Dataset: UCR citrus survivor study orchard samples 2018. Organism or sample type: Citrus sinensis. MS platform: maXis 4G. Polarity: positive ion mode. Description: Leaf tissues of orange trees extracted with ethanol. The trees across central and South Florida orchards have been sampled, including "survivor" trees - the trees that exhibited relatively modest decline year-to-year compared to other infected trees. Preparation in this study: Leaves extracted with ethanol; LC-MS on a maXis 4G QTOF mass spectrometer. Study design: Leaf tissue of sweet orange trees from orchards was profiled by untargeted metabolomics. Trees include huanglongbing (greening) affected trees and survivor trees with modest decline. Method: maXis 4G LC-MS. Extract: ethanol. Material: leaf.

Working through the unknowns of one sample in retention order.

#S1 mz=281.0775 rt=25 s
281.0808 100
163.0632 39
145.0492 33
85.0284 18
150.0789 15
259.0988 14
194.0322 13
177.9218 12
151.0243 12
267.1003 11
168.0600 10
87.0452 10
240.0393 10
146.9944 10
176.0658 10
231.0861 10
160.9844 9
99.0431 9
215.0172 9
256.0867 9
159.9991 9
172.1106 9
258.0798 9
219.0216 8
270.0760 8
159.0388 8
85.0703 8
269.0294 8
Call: Small ions: 85.0284 C4H5O2+.

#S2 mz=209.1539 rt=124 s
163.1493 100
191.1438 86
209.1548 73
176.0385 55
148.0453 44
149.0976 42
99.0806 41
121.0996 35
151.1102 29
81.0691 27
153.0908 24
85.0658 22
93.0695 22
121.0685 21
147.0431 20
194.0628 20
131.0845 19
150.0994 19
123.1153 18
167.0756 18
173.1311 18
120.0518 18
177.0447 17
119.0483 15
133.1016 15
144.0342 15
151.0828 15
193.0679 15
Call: Precursor loses H2O to 191.1438, CH2O2 to 163.1493, C4H8 to 153.0908. The ion is C13H21O2+.

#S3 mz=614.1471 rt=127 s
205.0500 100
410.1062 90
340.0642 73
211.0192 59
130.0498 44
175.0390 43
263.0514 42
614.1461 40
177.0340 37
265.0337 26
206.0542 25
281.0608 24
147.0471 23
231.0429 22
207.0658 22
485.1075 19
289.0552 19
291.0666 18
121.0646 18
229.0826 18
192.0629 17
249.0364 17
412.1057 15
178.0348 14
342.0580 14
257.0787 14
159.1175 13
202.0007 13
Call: Ion formula probably C25H32N3O11S2+.

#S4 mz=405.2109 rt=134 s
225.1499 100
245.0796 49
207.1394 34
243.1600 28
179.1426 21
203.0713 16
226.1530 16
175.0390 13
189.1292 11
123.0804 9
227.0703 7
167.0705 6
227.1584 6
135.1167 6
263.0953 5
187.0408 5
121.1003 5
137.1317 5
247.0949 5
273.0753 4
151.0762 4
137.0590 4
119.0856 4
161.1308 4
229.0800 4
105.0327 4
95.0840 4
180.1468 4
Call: Ion formula probably C19H33O9+.

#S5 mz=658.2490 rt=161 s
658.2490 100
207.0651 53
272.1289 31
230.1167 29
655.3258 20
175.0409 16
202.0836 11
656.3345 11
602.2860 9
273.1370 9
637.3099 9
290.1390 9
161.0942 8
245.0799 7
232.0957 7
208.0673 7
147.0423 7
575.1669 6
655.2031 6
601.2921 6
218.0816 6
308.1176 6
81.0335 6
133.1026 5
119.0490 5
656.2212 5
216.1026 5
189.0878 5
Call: Small ions: 81.0335 C5H5O+.

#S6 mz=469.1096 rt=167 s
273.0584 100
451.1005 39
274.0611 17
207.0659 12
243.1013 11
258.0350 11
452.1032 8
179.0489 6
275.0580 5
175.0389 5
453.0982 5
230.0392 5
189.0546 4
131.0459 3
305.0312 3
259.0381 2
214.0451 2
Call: Precursor loses H2O to 451.1005. Ranked ion formulas (unconfirmed): C20H25N2O7S2+ 0.11.

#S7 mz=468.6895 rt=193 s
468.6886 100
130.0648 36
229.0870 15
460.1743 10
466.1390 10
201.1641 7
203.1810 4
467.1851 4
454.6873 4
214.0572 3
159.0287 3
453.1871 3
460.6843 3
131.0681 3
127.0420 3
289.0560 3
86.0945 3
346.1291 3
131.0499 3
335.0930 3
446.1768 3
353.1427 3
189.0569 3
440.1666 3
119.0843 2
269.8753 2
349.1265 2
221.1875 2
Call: Small ions: 130.0648 C9H8N+.

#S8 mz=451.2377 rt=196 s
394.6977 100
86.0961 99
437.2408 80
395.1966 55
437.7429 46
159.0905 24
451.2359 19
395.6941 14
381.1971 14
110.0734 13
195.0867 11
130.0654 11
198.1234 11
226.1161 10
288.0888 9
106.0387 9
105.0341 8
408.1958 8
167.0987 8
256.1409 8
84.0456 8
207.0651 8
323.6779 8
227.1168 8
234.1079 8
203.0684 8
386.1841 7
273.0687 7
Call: Small ions: 130.0654 C9H8N+, 86.0961 C5H12N+.

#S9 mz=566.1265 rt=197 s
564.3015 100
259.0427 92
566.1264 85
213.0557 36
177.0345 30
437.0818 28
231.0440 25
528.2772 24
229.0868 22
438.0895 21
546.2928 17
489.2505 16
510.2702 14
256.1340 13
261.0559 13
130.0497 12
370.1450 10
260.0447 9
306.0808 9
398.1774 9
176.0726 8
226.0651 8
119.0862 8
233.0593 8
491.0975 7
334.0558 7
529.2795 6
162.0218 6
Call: Precursor loses C5H7NO3 to 437.0818. Small ions: 130.0497 C5H8NO3+, 119.0862 C9H11+.

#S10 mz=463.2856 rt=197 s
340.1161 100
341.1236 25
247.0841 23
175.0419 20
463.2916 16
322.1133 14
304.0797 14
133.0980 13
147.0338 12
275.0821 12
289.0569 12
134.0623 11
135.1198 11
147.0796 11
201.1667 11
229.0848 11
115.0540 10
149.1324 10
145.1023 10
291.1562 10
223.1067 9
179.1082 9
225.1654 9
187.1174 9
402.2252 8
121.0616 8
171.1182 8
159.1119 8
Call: Small ions: 149.1324 C11H17+, 115.0540 C9H7+.

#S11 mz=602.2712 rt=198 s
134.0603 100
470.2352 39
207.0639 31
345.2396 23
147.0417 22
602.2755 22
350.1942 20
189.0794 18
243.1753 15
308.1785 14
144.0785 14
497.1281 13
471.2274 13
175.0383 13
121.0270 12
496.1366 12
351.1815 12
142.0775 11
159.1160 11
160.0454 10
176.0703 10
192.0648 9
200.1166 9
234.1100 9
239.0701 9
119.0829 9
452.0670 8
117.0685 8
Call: Unknown.

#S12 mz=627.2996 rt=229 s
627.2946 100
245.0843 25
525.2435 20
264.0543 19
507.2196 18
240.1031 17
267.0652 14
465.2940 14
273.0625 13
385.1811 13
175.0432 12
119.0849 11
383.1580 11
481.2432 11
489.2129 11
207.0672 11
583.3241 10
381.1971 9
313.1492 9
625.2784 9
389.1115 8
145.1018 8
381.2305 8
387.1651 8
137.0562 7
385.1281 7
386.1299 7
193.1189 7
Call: Precursor loses C6H10O4 to 481.2432. Small ions: 145.1018 C11H13+, 119.0849 C9H11+.

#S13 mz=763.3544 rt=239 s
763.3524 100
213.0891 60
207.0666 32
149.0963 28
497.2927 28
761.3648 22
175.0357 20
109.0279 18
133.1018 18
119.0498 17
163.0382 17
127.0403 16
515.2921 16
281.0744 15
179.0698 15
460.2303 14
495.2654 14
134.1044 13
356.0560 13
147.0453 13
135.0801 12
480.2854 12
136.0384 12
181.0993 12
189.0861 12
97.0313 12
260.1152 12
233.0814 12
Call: Small ions: 149.0963 C10H13O+, 133.1018 C10H13+.

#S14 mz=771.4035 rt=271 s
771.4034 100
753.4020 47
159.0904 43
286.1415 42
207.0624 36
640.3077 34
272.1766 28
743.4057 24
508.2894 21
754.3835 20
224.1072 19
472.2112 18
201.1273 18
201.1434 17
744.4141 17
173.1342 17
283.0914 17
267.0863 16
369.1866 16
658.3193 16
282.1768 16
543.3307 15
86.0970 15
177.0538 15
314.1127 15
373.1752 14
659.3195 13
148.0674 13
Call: Precursor loses CO to 743.4057. Small ions: 86.0970 C5H12N+.

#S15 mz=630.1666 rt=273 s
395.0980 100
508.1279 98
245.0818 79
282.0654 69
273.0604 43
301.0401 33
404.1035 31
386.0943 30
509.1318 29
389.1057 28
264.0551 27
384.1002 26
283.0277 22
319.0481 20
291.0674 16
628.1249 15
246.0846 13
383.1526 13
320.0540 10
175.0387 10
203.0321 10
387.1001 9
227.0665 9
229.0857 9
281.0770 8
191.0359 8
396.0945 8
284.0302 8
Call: Main product ions: 508.1279 C19H26NO15+, 404.1035 C12H22NO14+, 395.0980 C18H19O10+, 301.0401 C8H13O12+, 273.0604 C11H13O8+, 245.0818 C14H13O4+. Ion formula probably C26H32NO17+.
